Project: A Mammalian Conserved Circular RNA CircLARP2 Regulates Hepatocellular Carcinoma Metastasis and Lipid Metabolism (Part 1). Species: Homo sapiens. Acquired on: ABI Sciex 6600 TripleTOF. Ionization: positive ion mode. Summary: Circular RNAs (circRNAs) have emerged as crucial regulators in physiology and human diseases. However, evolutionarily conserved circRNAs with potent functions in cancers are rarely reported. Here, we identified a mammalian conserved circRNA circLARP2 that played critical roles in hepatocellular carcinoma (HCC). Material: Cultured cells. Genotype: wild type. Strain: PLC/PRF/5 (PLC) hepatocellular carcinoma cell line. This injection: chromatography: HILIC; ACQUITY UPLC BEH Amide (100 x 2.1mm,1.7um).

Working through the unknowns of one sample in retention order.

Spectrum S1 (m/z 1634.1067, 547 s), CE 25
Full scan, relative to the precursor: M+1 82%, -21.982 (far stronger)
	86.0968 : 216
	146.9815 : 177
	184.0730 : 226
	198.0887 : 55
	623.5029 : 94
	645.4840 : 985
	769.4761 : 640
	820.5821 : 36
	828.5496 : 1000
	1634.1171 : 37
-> Tentative composition C92H160N2NaO16P2+. Another ion of the same compound would help confirm this. Some main peaks are unassigned, so the spectrum may be mixed.

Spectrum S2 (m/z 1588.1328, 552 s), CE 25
	86.0968 : 50 C5H12N+
	184.0728 : 1000 C5H15NO4P+
	542.4900 : 51
	543.4928 : 33
	666.4814 : 77
	667.4858 : 55
	725.5551 : 94
	726.5583 : 74
	756.5518 : 66
	782.5671 : 47
	806.5673 : 51
	832.5838 : 66
-> Tentative composition C90H161N2O16P2+.

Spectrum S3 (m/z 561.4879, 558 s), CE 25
	81.0703 : 204 C6H9+
	83.0859 : 163 C6H11+
	85.1015 : 24 C6H13+
	93.0701 : 46 C7H9+
	95.0859 : 191 C7H11+
	97.1014 : 139 C7H13+
	107.0857 : 48 C8H11+
	109.1013 : 113 C8H13+
	111.1170 : 68 C8H15+
	121.1013 : 160 C9H13+
	123.1168 : 67 C9H15+
	135.1167 : 147 C10H15+
	137.1325 : 48 C10H17+
	149.1324 : 67 C11H17+
	151.1479 : 22 C11H19+
	153.1274 : 22 C10H17O+
	163.1481 : 23 C12H19+
	219.2113 : 31 C16H27+
	233.2251 : 31
	237.2209 : 86 C16H29O+
	251.2364 : 82 C17H31O+
	561.4866 : 1000 precursor
-> Tentative composition C36H65O4+.

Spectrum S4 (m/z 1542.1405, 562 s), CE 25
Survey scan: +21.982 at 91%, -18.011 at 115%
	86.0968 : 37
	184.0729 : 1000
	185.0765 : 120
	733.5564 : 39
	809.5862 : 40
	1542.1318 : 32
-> Probably PC 34:1, C42H82NO8P, as [2M+Na]+. Another ion of the same compound would help confirm this.

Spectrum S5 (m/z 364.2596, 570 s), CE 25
	266.2836 : 735 C18H36N+
	364.2602 : 1000 precursor
-> Tentative composition C18H39NO4P+. Possibly formed in the source.

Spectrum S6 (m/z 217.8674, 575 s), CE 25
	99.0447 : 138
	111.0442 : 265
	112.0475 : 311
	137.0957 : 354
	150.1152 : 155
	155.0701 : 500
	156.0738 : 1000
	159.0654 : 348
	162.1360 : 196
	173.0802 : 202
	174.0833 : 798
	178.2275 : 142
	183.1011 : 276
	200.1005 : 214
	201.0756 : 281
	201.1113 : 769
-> Not annotated.

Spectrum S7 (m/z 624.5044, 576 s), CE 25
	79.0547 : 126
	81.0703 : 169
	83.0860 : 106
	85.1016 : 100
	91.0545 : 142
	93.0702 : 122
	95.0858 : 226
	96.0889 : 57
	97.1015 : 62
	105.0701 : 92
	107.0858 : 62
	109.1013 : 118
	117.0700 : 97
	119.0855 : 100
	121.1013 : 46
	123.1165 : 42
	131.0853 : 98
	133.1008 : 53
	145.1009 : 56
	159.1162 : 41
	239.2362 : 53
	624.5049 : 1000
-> Small ions: 145.1009 C11H13+, 133.1008 C10H13+, 131.0853 C10H11+, 123.1165 C9H15+, 121.1013 C9H13+, 119.0855 C9H11+, 117.0700 C9H9+, 109.1013 C8H13+, 107.0858 C8H11+, 105.0701 C8H9+, 97.1015 C7H13+, 95.0858 C7H11+, 93.0702 C7H9+, 91.0545 C7H7+, 85.1016 C6H13+, 83.0860 C6H11+, 81.0703 C6H9+, 79.0547 C6H7+. Often a marker: 91.0545 (benzyl or tropylium); isomers are possible. Candidate ion formulas, none certain: C33H70NO9+, score 0.13.

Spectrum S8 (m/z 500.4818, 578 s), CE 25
	262.2524 : 1000 C18H32N+
	500.4818 : 117 precursor
-> Tentatively the lipid Cer 34:2;O2 (C34H65NO3, [M+H-2H2O]+). Another ion of the same compound would help confirm this.

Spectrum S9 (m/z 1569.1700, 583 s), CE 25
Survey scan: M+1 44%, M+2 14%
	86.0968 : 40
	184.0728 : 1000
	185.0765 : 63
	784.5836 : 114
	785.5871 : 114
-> Tentatively the lipid PC 34:1;O (C42H82NO9P, [2M+NH4]+). Another ion of the same compound would help confirm this.

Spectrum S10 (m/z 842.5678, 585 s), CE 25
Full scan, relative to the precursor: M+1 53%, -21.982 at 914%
	79.0546 : 46 C6H7+
	81.0703 : 50 C6H9+
	86.0968 : 58 C5H12N+
	91.0544 : 48 C7H7+
	93.0701 : 55 C7H9+
	95.0859 : 58 C7H11+
	102.1282 : 39
	105.0701 : 40 C8H9+
	119.0855 : 57 C9H11+
	121.1013 : 38
	131.0854 : 39
	133.1010 : 45 C10H13+
	146.9815 : 34
	184.0730 : 1000 C5H15NO4P+
	203.1793 : 47 C15H23+
	415.3199 : 163 C27H43O3+
	659.4995 : 96
	701.5489 : 527
	783.4935 : 47
	796.5082 : 34
-> Tentative composition C49H81NO8P+.

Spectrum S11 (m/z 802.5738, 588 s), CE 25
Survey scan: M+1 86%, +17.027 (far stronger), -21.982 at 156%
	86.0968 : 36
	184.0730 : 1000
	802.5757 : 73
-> Tentative composition C45H82NNaO7P+. Another ion of the same compound would help confirm this.

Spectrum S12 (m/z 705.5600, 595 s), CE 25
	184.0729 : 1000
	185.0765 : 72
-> Lipid PC O-31:1 (C39H78NO7P, [M+H]+); chains and positions are not fixed. The selected precursor is its M+1 isotope peak. The spectrum may be mixed.

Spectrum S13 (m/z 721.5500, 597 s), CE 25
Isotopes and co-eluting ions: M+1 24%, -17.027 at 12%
	184.0729 : 1000 C5H15NO4P+
	185.0765 : 170
	186.0776 : 31
	721.5591 : 53
-> Tentative composition C38H78N2O8P+. Another ion of the same compound would help confirm this.

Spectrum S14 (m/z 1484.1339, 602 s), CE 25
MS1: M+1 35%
	86.0968 : 34
	184.0729 : 1000 C5H15NO4P+
	601.5179 : 66
	692.5575 : 44
	718.5725 : 57
	766.5730 : 35
	1484.1348 : 31 precursor
-> Probably PC O-34:3, C42H80NO7P, as [2M+H]+. Another ion of the same compound would help confirm this.

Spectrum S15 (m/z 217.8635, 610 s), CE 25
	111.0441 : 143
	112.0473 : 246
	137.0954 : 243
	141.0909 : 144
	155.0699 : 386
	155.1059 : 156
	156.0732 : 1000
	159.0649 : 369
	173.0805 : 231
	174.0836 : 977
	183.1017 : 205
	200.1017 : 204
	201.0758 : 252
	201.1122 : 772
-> Not annotated.

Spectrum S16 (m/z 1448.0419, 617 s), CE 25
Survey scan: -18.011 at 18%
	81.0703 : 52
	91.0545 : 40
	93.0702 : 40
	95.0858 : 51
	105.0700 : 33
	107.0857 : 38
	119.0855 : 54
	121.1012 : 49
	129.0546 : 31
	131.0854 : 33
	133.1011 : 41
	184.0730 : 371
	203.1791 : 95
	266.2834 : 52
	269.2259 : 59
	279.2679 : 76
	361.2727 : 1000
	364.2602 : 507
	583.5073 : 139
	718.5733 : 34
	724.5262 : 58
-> The ion is C82H149N2O14P2+. Another ion of the same compound would help confirm this.

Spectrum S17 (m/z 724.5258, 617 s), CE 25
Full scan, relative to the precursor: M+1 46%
	79.0547 : 67 C6H7+
	81.0703 : 104 C6H9+
	91.0545 : 93 C7H7+
	93.0702 : 94 C7H9+
	95.0858 : 109 C7H11+
	97.0650 : 48 C6H9O+
	105.0701 : 71 C8H9+
	107.0856 : 78 C8H11+
	109.1012 : 45 C8H13+
	117.0700 : 49 C9H9+
	119.0855 : 112 C9H11+
	121.1010 : 73 C9H13+
	129.0546 : 87 C6H9O3+
	131.0854 : 62 C10H11+
	133.1010 : 86 C10H13+
	135.1165 : 46 C10H15+
	147.1166 : 46 C11H15+
	203.1791 : 157 C15H23+
	266.2837 : 128 C18H36N+
	269.2260 : 74 C20H29+
	361.2729 : 1000
	364.2603 : 474 C18H39NO4P+
-> The ion is C41H75NO7P+.

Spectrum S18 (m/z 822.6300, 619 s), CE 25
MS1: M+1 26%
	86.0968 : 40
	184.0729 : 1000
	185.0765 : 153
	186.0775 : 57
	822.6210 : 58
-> Probably PC O-40:6, C48H86NO7P, as [M+H]+. The selected precursor is its M+2 isotope peak.

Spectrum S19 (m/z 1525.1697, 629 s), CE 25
	86.0968 : 43 C5H12N+
	184.0729 : 1000 C5H15NO4P+
	185.0764 : 259
	186.0775 : 166
	761.5870 : 63
	762.5899 : 103
	763.5928 : 105
	764.5956 : 60
	1525.1753 : 76 precursor
-> Tentative composition C86H164N3O14P2+.

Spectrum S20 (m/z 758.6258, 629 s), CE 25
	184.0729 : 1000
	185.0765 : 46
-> Lipid SM 38:2;O2 (C43H85N2O6P, [M+H]+); chains and positions are not fixed. The selected precursor is its M+1 isotope peak. The spectrum may be mixed.

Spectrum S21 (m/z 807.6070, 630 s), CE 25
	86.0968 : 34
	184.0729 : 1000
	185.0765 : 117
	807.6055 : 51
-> Tentative composition C47H85NO7P+.

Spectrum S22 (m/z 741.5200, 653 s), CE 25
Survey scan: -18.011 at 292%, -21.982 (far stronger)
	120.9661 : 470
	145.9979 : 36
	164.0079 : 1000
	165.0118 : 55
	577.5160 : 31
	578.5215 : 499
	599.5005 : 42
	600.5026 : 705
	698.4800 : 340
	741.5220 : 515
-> Tentatively the lipid PE 34:1 (C39H76NO8P, [M+Na]+). The selected precursor is its M+1 isotope peak.
